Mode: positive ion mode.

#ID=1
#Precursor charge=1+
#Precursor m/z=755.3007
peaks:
59.0882 (3)
91.0158 (3)
139.0385 (5) <C7H7O3+>
160.0758 (4)
165.0536 (8) <C9H9O3+>
244.0947 (3)
264.1001 (4)
278.1186 (5)
306.1104 (5)
335.1378 (5) <C20H19N2O3+>
338.1389 (11) <C20H20NO4+>
351.2076 (3)
367.1645 (100) <C21H23N2O4+>
383.1977 (4)
411.1877 (8)
491.1827 (8)
523.2073 (10) <C28H31N2O8+>
593.2465 (48) <C29H39NO12+•>
755.3040 (68) <C38H47N2O14+ precursor>
END
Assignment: Tentative composition C38H47N2O14+. Estimated probability 0.68. tR 304 s.

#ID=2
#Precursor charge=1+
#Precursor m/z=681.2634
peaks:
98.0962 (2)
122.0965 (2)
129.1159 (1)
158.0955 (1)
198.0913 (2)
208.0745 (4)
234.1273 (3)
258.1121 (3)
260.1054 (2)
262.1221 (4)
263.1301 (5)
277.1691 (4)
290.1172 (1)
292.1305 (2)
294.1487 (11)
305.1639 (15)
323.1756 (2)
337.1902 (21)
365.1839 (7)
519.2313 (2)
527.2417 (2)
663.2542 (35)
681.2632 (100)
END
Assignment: Mass differences fit H2O to 663.2542. Low-mass fragments fit 98.0962 C6H12N+. tR 299 s.

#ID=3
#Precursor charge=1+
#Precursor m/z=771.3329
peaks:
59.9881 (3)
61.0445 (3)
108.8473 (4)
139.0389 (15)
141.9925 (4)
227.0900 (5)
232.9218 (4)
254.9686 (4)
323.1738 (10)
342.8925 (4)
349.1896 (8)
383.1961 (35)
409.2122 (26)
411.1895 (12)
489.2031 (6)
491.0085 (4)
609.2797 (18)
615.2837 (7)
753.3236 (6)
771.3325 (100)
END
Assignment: Mass differences fit H2O to 753.3236, C6H10O5 to 609.2797. Low-mass fragments fit 139.0389 C7H7O3+. tR 302 s.

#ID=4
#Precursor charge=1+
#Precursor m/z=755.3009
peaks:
85.0287 (2)
110.0964 (2)
127.0390 (2)
139.0392 (4)
141.0540 (1)
146.0596 (2)
164.0704 (3)
165.0544 (8) <C9H9O3+>
166.0854 (2)
211.0963 (2)
250.1217 (1)
262.0857 (1)
264.1013 (4) <C17H14NO2+>
278.1172 (5) <C18H16NO2+>
282.1122 (1)
293.1273 (1)
296.1288 (1)
306.1124 (6) <C19H16NO3+>
307.1436 (2)
310.1444 (4)
320.1262 (2)
335.1380 (6) <C20H19N2O3+>
336.1223 (3)
338.1381 (13) <C20H20NO4+>
353.1485 (2)
365.1488 (2)
367.1645 (100) <C21H23N2O4+>
374.1586 (1)
383.1581 (4)
411.1894 (5)
491.1734 (8)
523.2063 (12) <C28H31N2O8+>
561.2223 (8) <C31H33N2O8+>
575.2356 (1)
593.2480 (38) <C32H37N2O9+>
755.3004 (46) <C38H47N2O14+ precursor>
END
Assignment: Tentative composition C38H47N2O14+. Estimated probability 0.68. tR 302 s.

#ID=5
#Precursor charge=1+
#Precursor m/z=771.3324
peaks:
85.0285 (2) <C4H5O2+>
127.0389 (2) <C6H7O3+>
139.0386 (16) <C7H7O3+>
141.0542 (2) <C7H9O3+>
146.0966 (2) <C10H12N+>
167.0702 (1) <C9H11O3+>
174.0912 (2) <C11H12NO+>
177.0542 (1) <C10H9O3+>
181.0852 (1) <C10H13O3+>
183.0652 (2) <C9H11O4+>
195.0652 (4) <C10H11O4+>
227.0909 (1) <C11H15O5+>
280.1322 (2) <C18H18NO2+>
305.1647 (4) <C20H21N2O+>
306.1498 (2)
323.1746 (7) <C20H23N2O2+>
348.1842 (2)
349.1895 (9)
351.1685 (5)
365.1830 (5) <C19H27NO6+•>
383.1963 (18) <C22H27N2O4+>
393.1838 (1) <C28H25O2+>
409.2111 (22) <C24H29N2O4+>
411.1896 (7)
489.2010 (2) <C28H29N2O6+>
531.2476 (5) <C31H35N2O6+>
549.2622 (3) <C36H37O5+>
559.2443 (3) <C32H35N2O7+>
571.2627 (2) <C30H39N2O9+>
577.2521 (2) <C32H37N2O8+>
591.2690 (4) <C33H39N2O8+>
606.4802 (1)
609.2811 (15) <C33H41N2O9+>
615.2861 (2)
753.3216 (4) <C39H49N2O13+ (loss of H2O)>
771.3314 (100) <C39H51N2O14+ precursor>
END
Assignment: Tentative composition C39H51N2O14+. Estimated probability 0.59. tR 299 s.

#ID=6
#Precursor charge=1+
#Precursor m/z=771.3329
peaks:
85.0287 (3) <C4H5O2+>
139.0387 (14) <C7H7O3+>
141.0541 (2) <C7H9O3+>
145.0495 (2) <C6H9O4+>
149.0588 (2) <C9H9O2+>
151.0392 (2) <C8H7O3+>
165.0541 (2) <C9H9O3+>
174.0907 (2) <C11H12NO+>
181.0851 (2) <C10H13O3+>
183.0650 (2) <C9H11O4+>
195.0651 (4) <C10H11O4+>
227.0907 (3) <C11H15O5+>
280.1331 (2) <C18H18NO2+>
281.1996 (2)
305.1649 (4) <C20H21N2O+>
306.1484 (2) <C20H20NO2+>
323.1739 (8)
348.1822 (2) <C22H24N2O2+•>
349.1896 (10) <C22H25N2O2+>
351.1699 (5) <C21H23N2O3+>
365.1851 (5) <C22H25N2O3+>
381.1813 (2) <C22H25N2O4+>
383.1955 (18) <C22H27N2O4+>
409.2122 (19) <C24H29N2O4+>
411.1919 (8) <C23H27N2O5+>
523.2445 (2) <C29H35N2O7+>
531.2496 (5) <C31H35N2O6+>
549.2581 (3) <C31H37N2O7+>
559.2422 (4) <C32H35N2O7+>
571.2618 (2) <C27H41NO12+•>
591.2712 (5)
609.2784 (12) <C33H41N2O9+>
615.2890 (2) <C32H43N2O10+>
745.6711 (2)
753.3260 (2)
771.3315 (100) <C39H51N2O14+ precursor>
END
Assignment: Tentative composition C39H51N2O14+. Estimated probability 0.59. tR 298 s.

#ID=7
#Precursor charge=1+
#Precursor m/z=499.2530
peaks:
396.2174 (1)
398.2065 (23)
424.2238 (8)
450.2023 (6)
456.2361 (2)
467.2282 (100) <C24H35O9+ (loss of CH4O)>
471.2502 (3)
481.2681 (3)
499.2557 (61) <C25H39O10+ precursor>
END
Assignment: Tentative composition C25H39O10+. This ion alone may not settle the call. Estimated probability 0.74. tR 296 s.

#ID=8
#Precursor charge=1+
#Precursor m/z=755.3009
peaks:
69.0339 (1)
85.0288 (3)
109.0283 (2)
110.0964 (3)
127.0392 (2)
139.0380 (5) <C7H7O3+>
146.0598 (1)
160.0749 (2)
164.0698 (2)
165.0545 (6) <C9H9O3+>
166.0860 (2)
177.0548 (1)
211.0957 (2)
262.0846 (2)
264.1010 (4)
278.1163 (4) <C18H16NO2+>
282.1117 (1)
296.1270 (2)
306.1119 (5) <C19H16NO3+>
310.1433 (4) <C19H20NO3+>
335.1389 (5) <C20H19N2O3+>
336.1219 (2)
338.1383 (11) <C20H20NO4+>
353.1513 (2)
365.1490 (2)
367.1643 (100) <C21H23N2O4+>
383.1584 (3)
385.1758 (2)
411.1898 (5) <C23H27N2O5+>
491.1747 (8) <C21H31O13+>
523.2063 (13) <C28H31N2O8+>
536.2111 (2)
561.2216 (8) <C31H33N2O8+>
575.2411 (2)
593.2480 (38) <C32H37N2O9+>
755.3004 (52) <C38H47N2O14+ precursor>
END
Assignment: Tentative composition C38H47N2O14+. Estimated probability 0.68. tR 303 s.

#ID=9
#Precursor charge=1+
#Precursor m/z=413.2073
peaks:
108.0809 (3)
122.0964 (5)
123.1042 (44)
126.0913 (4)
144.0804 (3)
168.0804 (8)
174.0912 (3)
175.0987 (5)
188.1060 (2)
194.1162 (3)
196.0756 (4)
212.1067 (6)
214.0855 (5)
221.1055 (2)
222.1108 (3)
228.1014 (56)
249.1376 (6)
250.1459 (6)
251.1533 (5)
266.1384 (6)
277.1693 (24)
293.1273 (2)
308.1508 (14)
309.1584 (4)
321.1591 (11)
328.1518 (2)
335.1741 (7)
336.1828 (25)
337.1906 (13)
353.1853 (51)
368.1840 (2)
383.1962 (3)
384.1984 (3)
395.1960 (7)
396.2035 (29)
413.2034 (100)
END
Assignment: Formula candidates: C23H29N2O5+ (score 0.40, explains 100%). Mass differences fit H2O to 395.1960, C2H4O2 to 353.1853. Low-mass fragments fit 144.0804 C10H10N+, 126.0913 C7H12NO+, 122.0964 C8H12N+, 108.0809 C7H10N+. tR 304 s.

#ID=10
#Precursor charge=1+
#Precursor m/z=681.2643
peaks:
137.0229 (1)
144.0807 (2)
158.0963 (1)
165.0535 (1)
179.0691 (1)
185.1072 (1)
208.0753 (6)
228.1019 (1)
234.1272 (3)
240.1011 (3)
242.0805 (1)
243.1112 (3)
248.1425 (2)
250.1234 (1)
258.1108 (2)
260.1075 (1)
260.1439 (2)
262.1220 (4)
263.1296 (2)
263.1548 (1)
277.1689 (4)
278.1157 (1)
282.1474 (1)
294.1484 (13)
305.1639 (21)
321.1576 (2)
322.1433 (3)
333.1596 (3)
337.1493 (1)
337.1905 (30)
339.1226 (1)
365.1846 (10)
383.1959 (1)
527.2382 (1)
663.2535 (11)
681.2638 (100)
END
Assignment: Formula candidates: C36H45N2O7S2+ (score 0.11, explains 100%). Mass differences fit H2O to 663.2535. Low-mass fragments fit 144.0807 C10H10N+. tR 294 s.

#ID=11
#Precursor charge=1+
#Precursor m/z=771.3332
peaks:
84.0258 (4)
139.0383 (23) <C7H7O3+>
141.0542 (10) <C7H9O3+>
178.8846 (5)
227.0914 (9) <C11H15O5+>
315.8037 (5)
323.1740 (11)
337.1895 (5)
349.1909 (13) <C22H25N2O2+>
383.1953 (41) <C22H27N2O4+>
409.2129 (32) <C24H29N2O4+>
411.1895 (10) <C20H29NO8+•>
591.2629 (6) <C27H43O14+>
609.2764 (8) <C30H43NO12+•>
615.3024 (5) <C33H45NO10+•>
764.5936 (5)
771.3306 (100) <C39H51N2O14+ precursor>
END
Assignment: Tentative composition C39H51N2O14+. Estimated probability 0.59. tR 303 s.

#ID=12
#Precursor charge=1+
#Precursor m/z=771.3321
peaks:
59.0792 (3)
68.9972 (3) <C3HO2+>
72.0448 (3) <C3H6NO+>
139.0392 (10) <C7H7O3+>
287.6942 (4)
305.1653 (4) <C20H21N2O+>
322.7584 (4)
323.1750 (8) <C20H23N2O2+>
348.1843 (4)
349.1913 (6) <C22H25N2O2+>
351.1706 (4) <C21H23N2O3+>
365.1853 (3) <C22H25N2O3+>
383.1960 (32) <C22H27N2O4+>
409.2132 (14)
411.1912 (12) <C23H27N2O5+>
486.9662 (4)
531.2495 (5) <C31H35N2O6+>
559.2437 (5) <C32H35N2O7+>
609.2817 (14)
615.2911 (8) <C32H43N2O10+>
660.8914 (3)
753.3171 (4)
771.3307 (100) <C39H51N2O14+ precursor>
END
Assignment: Tentative composition C39H51N2O14+. Estimated probability 0.59. tR 300 s.

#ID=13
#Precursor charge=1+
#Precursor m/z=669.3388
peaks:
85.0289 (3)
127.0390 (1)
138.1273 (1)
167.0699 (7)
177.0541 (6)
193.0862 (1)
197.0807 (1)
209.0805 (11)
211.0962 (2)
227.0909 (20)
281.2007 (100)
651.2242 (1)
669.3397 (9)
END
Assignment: Tentative composition C36H54KO9+. This ion alone may not settle the call. Some main peaks are unassigned, so the spectrum may be mixed. tR 303 s.

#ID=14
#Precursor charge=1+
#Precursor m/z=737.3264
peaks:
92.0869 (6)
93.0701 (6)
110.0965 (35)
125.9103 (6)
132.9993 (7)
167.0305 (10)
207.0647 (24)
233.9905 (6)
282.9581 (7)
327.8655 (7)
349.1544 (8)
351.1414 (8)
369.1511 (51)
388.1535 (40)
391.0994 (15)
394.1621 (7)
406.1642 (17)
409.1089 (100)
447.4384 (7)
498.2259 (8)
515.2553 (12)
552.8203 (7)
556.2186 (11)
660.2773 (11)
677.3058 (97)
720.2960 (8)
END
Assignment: Mass differences fit C2H4O2 to 677.3058. Low-mass fragments fit 110.0965 C7H12N+, 93.0701 C7H9+. tR 301 s.

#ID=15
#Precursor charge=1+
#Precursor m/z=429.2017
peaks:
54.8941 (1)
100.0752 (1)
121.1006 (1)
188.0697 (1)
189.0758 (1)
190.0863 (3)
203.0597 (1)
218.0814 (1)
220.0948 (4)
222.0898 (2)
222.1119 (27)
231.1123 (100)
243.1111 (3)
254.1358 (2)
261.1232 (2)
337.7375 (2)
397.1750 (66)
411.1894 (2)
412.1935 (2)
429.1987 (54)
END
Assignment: Mass differences fit CH4O to 397.1750. tR 302 s.

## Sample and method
Source: Hedera canariensis
Mass spectrometer: Orbitrap Fusion
Setting: botanical garden, adult live plants
Material: stem
Data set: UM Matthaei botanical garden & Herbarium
